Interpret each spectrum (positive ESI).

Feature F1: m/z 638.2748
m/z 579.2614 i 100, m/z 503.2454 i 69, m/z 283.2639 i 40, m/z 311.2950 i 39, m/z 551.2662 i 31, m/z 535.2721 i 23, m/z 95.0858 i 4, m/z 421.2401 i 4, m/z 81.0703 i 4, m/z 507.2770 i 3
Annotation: Candidate ion formulas, none certain: C38H40NO8+ (score 0.10, explains 98%). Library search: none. RT 698 s.

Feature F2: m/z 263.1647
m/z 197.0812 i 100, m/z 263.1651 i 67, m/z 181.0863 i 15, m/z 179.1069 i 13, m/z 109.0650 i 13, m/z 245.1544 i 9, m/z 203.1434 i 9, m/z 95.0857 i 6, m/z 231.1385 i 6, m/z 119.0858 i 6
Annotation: Ion formula C16H23O3+; adduct and structure open. RT 588 s.

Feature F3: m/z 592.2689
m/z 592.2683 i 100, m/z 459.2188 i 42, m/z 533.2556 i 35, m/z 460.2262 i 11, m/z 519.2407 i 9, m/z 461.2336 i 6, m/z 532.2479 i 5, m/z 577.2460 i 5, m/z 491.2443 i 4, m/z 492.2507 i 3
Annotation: Neutral losses: C2H4O2 to 532.2479, C5H8O4 to 460.2262. Formula: undetermined. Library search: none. RT 680 s.

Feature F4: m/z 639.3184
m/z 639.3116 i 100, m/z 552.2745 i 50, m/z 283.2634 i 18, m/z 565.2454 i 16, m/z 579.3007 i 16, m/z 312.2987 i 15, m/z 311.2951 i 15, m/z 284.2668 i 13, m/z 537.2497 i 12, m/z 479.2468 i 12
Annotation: Formula: undetermined. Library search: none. RT 692 s.

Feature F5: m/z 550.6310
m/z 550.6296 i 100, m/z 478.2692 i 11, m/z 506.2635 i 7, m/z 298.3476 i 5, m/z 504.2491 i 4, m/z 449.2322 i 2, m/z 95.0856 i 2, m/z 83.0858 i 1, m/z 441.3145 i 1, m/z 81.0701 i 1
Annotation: Fragments with one fitting formula: 95.0856 C7H11+, 83.0858 C6H11+, 81.0701 C6H9+. Formula: undetermined. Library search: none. RT 690 s.

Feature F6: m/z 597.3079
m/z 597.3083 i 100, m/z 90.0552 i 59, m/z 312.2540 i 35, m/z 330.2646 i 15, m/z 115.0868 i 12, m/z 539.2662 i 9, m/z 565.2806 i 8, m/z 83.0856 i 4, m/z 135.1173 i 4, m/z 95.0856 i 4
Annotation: Neutral losses: CH4O to 565.2806. Fragments with one fitting formula: 135.1173 C10H15+, 115.0868 C5H11N2O+, 95.0856 C7H11+, 90.0552 C3H8NO2+, 83.0856 C6H11+. Candidate ion formulas, none certain: C35H41N4O5+ (score 0.14, explains 97%). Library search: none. RT 783 s.

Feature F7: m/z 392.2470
m/z 149.0237 i 100 id C8H5O3+, m/z 111.1171 i 56 id C8H15+, m/z 150.0271 i 47, m/z 119.0164 i 40 id C4H7O2S+, m/z 113.0600 i 37 id C6H9O2+, m/z 247.1368 i 27 id C12H23O3S+, m/z 167.0345 i 12 id C8H7O4+, m/z 129.1277 i 6 id C8H17O+, m/z 168.0377 i 6, m/z 86.9902 i 6 id C3H3OS+
Annotation: Ion formula probably C19H38NO5S+. Estimated probability 0.56. RT 489 s.

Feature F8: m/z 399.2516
m/z 199.0734 i 100 id C6H16O5P+, m/z 299.1625 i 40 id C12H28O6P+, m/z 101.0963 i 36 id C6H13O+, m/z 83.0859 i 30 id C6H11+, m/z 89.0599 i 29 id C4H9O2+, m/z 151.0968 i 19 id C6H15O4+, m/z 399.2567 i 18, m/z 98.9845 i 16 id H4O4P+, m/z 143.0107 i 15 id C2H8O5P+, m/z 95.0857 i 10 id C7H11+
Annotation: [M+H]+ of C18H39O7P; best candidate, uncertain: Tri(butoxyethyl)phosphate, CCCCOCCOP(=O)(OCCOCCCC)OCCOCCCC. Estimated probability 0.62. RT 631 s.
Possible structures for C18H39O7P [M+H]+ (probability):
- 66% Tri(butoxyethyl)phosphate, CCCCOCCOP(=O)(OCCOCCCC)OCCOCCCC
- 12% tris[1-(2-methylpropoxy)ethyl] phosphate, CC(C)COC(C)OP(=O)(OC(C)OCC(C)C)OC(C)OCC(C)C
- 22% something else

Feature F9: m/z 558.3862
m/z 117.0912 i 100 id C6H13O2+, m/z 175.1332 i 45 id C9H19O3+, m/z 233.1752 i 17 id C12H25O4+, m/z 115.0756 i 16 id C6H11O2+, m/z 99.0806 i 6 id C6H11O+, m/z 101.0963 i 4 id C6H13O+, m/z 291.2171 i 4 id C15H31O5+, m/z 157.1227 i 4, m/z 541.3965 i 3, m/z 97.0650 i 2
Annotation: Ion formula probably C26H56NO11+. Estimated probability 0.55. RT 503 s.

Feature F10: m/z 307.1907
m/z 275.2013 i 100, m/z 247.1700 i 49 id C16H23O2+, m/z 115.0393 i 41 id C5H7O3+, m/z 275.1653 i 35 id C17H23O3+, m/z 191.1069 i 29 id C12H15O2+, m/z 163.1121 i 26 id C11H15O+, m/z 219.1021 i 26 id C13H15O3+, m/z 247.2064 i 26, m/z 107.0858 i 16 id C8H11+, m/z 251.1281 i 14 id C14H19O4+
Annotation: Ion formula C18H27O4+; adduct and structure open. Estimated probability 1.00. RT 640 s.

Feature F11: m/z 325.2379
m/z 265.1804 i 100 id C16H25O3+, m/z 293.1753 i 99, m/z 167.1070 i 56 id C10H15O2+, m/z 215.1799 i 27 id C16H23+, m/z 135.1170 i 25 id C10H15+, m/z 233.1905 i 24 id C16H25O+, m/z 209.1175 i 21 id C12H17O3+, m/z 121.1014 i 21 id C9H13+, m/z 93.0701 i 19 id C7H9+, m/z 81.0702 i 18 id C6H9+
Annotation: Probably MG 16:3, C19H32O4, as [M+H]+. Estimated probability 0.83. RT 571 s.

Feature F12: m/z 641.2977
m/z 641.2980 i 100 id precursor, m/z 581.2773 i 26 id C34H37N4O5+, m/z 523.2712 i 20, m/z 549.2506 i 14 id C33H33N4O4+, m/z 522.2637 i 9, m/z 623.2878 i 9 id C36H39N4O6+, m/z 553.2825 i 8 id C33H37N4O4+, m/z 531.2394 i 6, m/z 449.2339 i 6, m/z 537.2886 i 5
Annotation: Likely formula C36H40N4O7 ([M+H]+, ion C36H41N4O7+). Estimated probability 0.87. RT 664 s.

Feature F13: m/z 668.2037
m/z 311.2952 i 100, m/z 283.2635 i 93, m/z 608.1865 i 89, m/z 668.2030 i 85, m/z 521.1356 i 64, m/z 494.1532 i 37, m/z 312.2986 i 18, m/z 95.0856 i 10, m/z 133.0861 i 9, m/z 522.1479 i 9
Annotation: Fragments with one fitting formula: 133.0861 C6H13O3+, 95.0856 C7H11+. Formula: undetermined. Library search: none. RT 712 s.

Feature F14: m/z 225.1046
m/z 109.1014 i 100 id C8H13+, m/z 143.0261 i 83 id C7H8ClO+, m/z 189.1277 i 45 id C13H17O+, m/z 171.1171 i 34 id C13H15+, m/z 169.0418 i 30 id C9H10ClO+, m/z 225.1057 i 30 id precursor, m/z 147.1172 i 27 id C11H15+, m/z 165.0914 i 23, m/z 147.0807 i 21 id C10H11O+, m/z 207.0934 i 20 id C13H16Cl+
Annotation: Likely formula C13H17ClO ([M+H]+, ion C13H18ClO+). Estimated probability 0.79. RT 496 s.

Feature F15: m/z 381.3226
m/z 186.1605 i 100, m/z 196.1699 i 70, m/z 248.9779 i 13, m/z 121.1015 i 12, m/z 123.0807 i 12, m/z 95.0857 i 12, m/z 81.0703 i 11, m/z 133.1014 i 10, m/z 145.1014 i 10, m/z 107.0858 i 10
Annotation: Fragments with one fitting formula: 145.1014 C11H13+, 133.1014 C10H13+, 123.0807 C8H11O+, 121.1015 C9H13+, 107.0858 C8H11+, 95.0857 C7H11+, 81.0703 C6H9+. Candidate ion formulas, none certain: C21H41N4O2+ (score 0.17, explains 95%). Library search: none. RT 607 s.

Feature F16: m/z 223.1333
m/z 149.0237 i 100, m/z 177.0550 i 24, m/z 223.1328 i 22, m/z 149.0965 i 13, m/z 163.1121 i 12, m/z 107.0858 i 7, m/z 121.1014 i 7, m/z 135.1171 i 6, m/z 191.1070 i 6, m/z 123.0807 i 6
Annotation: Likely formula C13H18O3 ([M+H]+, ion C13H19O3+). Much of the strong signal is not assigned to this ion. RT 540 s.

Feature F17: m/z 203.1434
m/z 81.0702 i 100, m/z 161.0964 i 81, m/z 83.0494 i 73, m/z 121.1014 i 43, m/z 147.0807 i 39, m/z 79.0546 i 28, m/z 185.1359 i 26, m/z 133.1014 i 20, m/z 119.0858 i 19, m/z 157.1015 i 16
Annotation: Neutral losses: C3H6 to 161.0964, C2H6O to 157.1015, C4H8 to 147.0807. Candidate ion formulas, none certain: C14H19O+ (score 0.96, explains 78%). Assuming C14H19O+: peaks explained: 161.0964 C11H13O+, 157.1015 C12H13+, 147.0807 C10H11O+, 133.1014 C10H13+, 121.1014 C9H13+, 119.0858 C9H11+, 83.0494 C5H7O+, 81.0702 C6H9+, 79.0546 C6H7+. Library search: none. RT 594 s.

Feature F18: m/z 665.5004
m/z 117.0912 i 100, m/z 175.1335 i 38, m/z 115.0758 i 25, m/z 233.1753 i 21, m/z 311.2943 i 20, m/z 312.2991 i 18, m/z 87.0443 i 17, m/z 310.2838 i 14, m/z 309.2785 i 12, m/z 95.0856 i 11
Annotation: Fragments with one fitting formula: 117.0912 C6H13O2+, 115.0758 C6H11O2+, 95.0856 C7H11+, 87.0443 C4H7O2+. Formula: undetermined. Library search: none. RT 710 s.

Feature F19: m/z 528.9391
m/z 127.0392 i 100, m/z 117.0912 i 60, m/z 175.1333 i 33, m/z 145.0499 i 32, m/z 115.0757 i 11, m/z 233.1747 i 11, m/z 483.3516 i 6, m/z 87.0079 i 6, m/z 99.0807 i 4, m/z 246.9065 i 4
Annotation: Fragments with one fitting formula: 145.0499 C6H9O4+, 127.0392 C6H7O3+, 117.0912 C6H13O2+, 115.0757 C6H11O2+, 87.0079 C3H3O3+. Formula: undetermined. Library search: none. RT 463 s.

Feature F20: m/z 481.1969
m/z 150.0918 i 100 id C9H12NO+, m/z 435.1929 i 19 id C25H27N2O5+, m/z 344.1143 i 12 id C18H18NO6+, m/z 284.0922 i 9 id C16H14NO4+, m/z 270.0770 i 8 id C15H12NO4+, m/z 463.1866 i 8 id C26H27N2O6+, m/z 326.1036 i 8 id C18H16NO5+, m/z 431.1618 i 7 id C25H23N2O5+, m/z 421.1783 i 7, m/z 272.0923 i 6 id C15H14NO4+
Annotation: Likely formula C26H28N2O7 ([M+H]+, ion C26H29N2O7+). Estimated probability 0.86. RT 494 s.

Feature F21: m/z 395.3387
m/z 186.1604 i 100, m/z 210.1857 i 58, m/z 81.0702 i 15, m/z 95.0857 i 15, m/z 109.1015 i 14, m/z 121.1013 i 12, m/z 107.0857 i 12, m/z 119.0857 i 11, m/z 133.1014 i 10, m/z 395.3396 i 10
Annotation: Fragments with one fitting formula: 133.1014 C10H13+, 121.1013 C9H13+, 119.0857 C9H11+, 109.1015 C8H13+, 107.0857 C8H11+, 95.0857 C7H11+, 81.0702 C6H9+. Candidate ion formulas, none certain: C22H43N4O2+ (score 0.50, explains 96%). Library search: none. RT 625 s.

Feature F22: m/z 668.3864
m/z 235.2063 i 100 id C16H27O+, m/z 217.1956 i 90 id C16H25+, m/z 309.2430 i 43 id C19H33O3+, m/z 95.0857 i 40 id C7H11+, m/z 81.0703 i 34 id C6H9+, m/z 135.1171 i 24 id C10H15+, m/z 109.1014 i 24 id C8H13+, m/z 121.1015 i 22 id C9H13+, m/z 85.0288 i 21 id C4H5O2+, m/z 163.0603 i 20 id C6H11O5+
Annotation: Ion formula probably C31H58NO14+. RT 567 s.

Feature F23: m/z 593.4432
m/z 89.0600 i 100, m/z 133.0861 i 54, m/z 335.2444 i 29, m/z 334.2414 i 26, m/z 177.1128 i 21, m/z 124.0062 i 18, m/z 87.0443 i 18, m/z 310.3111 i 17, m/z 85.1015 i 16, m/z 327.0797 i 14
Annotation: Fragments with one fitting formula: 133.0861 C6H13O3+, 89.0600 C4H9O2+, 87.0443 C4H7O2+, 85.1015 C6H13+. Often a marker: 133.0861 (polyethylene glycol unit), 89.0600 (polyethylene glycol unit); isomers are possible. Candidate ion formulas, none certain: C35H61O7+ (score 0.28, explains 65%). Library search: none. RT 752 s.

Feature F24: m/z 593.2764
m/z 593.2770 i 100 id precursor, m/z 562.2580 i 14 id C34H34N4O4+•, m/z 565.2823 i 13 id C34H37N4O4+, m/z 561.2510 i 7 id C34H33N4O4+, m/z 533.2571 i 7, m/z 475.2086 i 4, m/z 433.2377 i 4 id C28H33O4+, m/z 505.2692 i 3, m/z 447.2574 i 3 id C32H33NO+•, m/z 461.2361 i 2 id C32H31NO2+•
Annotation: Likely formula C35H36N4O5 ([M+H]+, ion C35H37N4O5+). Class: Tetrapyrroles and derivatives. Estimated probability 0.81. RT 727 s.

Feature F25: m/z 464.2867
m/z 227.1277 i 100 id C12H19O4+, m/z 429.2498 i 76 id C22H37O8+, m/z 125.0962 i 60 id C8H13O+, m/z 107.0856 i 43 id C8H11+, m/z 189.1126 i 42 id C9H17O4+, m/z 135.0807 i 40 id C9H11O+, m/z 245.1376 i 40, m/z 97.1013 i 38 id C7H13+, m/z 109.1016 i 34 id C8H13+, m/z 95.0857 i 29 id C7H11+
Annotation: Ion formula probably C22H42NO9+. RT 563 s.

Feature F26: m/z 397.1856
m/z 397.1855 i 100 id precursor, m/z 325.1628 i 27, m/z 319.1552 i 11 id C18H23O5+, m/z 287.1289 i 11 id C17H19O4+, m/z 173.0962 i 11 id C12H13O+, m/z 241.1236 i 10, m/z 95.0857 i 9 id C7H11+, m/z 227.1073 i 9, m/z 171.1169 i 9 id C13H15+, m/z 123.0805 i 8 id C8H11O+
Annotation: Ion formula probably C20H29O8+. This ion alone may not settle the call. Estimated probability 0.80. RT 477 s.

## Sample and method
Source given for the study: environmental samples
MS platform: Q Exactive
Study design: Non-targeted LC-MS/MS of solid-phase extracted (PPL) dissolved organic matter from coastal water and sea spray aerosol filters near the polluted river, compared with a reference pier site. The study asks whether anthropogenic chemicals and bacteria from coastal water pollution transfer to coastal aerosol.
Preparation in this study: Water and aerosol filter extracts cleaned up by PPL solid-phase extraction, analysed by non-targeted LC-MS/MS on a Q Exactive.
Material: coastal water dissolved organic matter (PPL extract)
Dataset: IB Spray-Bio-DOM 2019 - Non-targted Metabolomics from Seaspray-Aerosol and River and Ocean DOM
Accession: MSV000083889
